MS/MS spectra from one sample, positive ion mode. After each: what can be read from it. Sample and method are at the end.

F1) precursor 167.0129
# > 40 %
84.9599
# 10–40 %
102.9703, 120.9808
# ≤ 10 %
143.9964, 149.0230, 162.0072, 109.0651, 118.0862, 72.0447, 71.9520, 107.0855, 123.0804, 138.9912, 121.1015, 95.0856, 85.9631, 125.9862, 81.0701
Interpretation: Reads as inorganic or metal-containing ion. Estimated probability 0.80. Observed at 2.6 min.

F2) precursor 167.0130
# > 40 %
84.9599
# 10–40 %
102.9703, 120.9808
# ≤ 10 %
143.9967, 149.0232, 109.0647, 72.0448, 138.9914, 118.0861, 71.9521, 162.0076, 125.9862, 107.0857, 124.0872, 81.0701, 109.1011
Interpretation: Reads as inorganic or metal-containing ion. Estimated probability 0.80. Observed at 3.2 min.

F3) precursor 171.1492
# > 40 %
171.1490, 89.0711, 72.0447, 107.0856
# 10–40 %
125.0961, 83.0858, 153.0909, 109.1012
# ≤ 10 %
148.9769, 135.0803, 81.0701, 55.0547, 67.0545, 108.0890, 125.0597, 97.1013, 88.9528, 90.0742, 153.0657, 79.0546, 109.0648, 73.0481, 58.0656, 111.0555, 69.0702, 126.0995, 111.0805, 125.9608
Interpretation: C9H19N2O+; most likely C9H18N2O as [M+H]+. No structure assigned. A better scan would help confirm this. Estimated probability 0.85. Observed at 3.2 min.
Chance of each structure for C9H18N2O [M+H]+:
3-Cyclohexyl-1,1-dimethylurea, CN(C)C(=O)NC1CCCCC1 (0.26)
not listed (0.74)

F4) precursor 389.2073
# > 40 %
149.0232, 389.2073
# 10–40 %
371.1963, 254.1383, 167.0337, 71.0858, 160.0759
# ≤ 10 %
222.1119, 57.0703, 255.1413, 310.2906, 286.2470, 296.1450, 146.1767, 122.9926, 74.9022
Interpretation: Mass differences fit H2O to 371.1963. Fragments with one fitting formula: 71.0858 C5H11+, 57.0703 C4H9+. Candidate ion formulas, none certain: C21H29N2O5+ (score 0.86, explains 69%). If right, neutral C21H28N2O5, [M+H]+. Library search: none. Observed at 2.7 min.

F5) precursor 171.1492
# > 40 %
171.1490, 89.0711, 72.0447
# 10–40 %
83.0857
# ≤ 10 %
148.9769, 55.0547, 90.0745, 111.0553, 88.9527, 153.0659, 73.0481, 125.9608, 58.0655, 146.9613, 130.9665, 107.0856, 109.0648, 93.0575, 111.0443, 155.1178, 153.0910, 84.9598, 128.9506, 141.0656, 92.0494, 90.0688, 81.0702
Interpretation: C9H19N2O+; most likely C9H18N2O as [M+H]+. No structure assigned. Estimated probability 0.89. Observed at 2.7 min.
Chance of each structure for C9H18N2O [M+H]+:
3-Cyclohexyl-1,1-dimethylurea, CN(C)C(=O)NC1CCCCC1 (0.14)
not listed (0.86)

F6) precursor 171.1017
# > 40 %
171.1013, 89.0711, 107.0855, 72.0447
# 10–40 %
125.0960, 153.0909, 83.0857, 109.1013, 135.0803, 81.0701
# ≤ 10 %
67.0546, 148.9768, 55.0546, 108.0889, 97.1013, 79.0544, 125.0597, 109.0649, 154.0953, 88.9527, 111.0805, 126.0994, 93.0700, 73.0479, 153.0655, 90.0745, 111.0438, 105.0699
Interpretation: Mass differences fit H2O to 153.0909, 2 H2O to 135.0803, CH2O2 to 125.0960, CH2O2 + H2O to 107.0855. Assigned ions: 125.0960 C8H13O+, 107.0855 C8H11+. C9H15O3+; most likely C9H14O3 as [M+H]+. No structure assigned. Estimated probability 0.79. Observed at 3.2 min.

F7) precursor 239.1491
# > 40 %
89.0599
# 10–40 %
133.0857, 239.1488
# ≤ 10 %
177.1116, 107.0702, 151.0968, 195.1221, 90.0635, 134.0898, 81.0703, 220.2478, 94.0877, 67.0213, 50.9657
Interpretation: [M+H]+ of C10H22O6; probably pentaethylene glycol, OCCOCCOCCOCCOCCO or a near isomer. Likely class: Organooxygen compounds. Estimated probability 0.81. Observed at 3.1 min.
Chance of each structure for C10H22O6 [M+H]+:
pentaethylene glycol, OCCOCCOCCOCCOCCO (0.45)
not listed (0.55)

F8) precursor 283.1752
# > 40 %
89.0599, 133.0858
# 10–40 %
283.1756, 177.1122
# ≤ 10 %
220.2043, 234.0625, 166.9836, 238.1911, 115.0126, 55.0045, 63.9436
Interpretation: [M+H]+ of C12H26O7; probably Hexaethylene glycol, OCCOCCOCCOCCOCCOCCO or a near isomer. Likely class: Organooxygen compounds. Estimated probability 0.79. Observed at 3.3 min.
Chance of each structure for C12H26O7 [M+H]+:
Hexaethylene glycol, OCCOCCOCCOCCOCCOCCO (0.41)
not listed (0.59)

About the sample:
Source: Mitragyna speciosa
MS platform: Q Exactive Plus
Sample metadata: material: leaf; method: positive mode, Q Exactive Plus; strain: red vein
Project: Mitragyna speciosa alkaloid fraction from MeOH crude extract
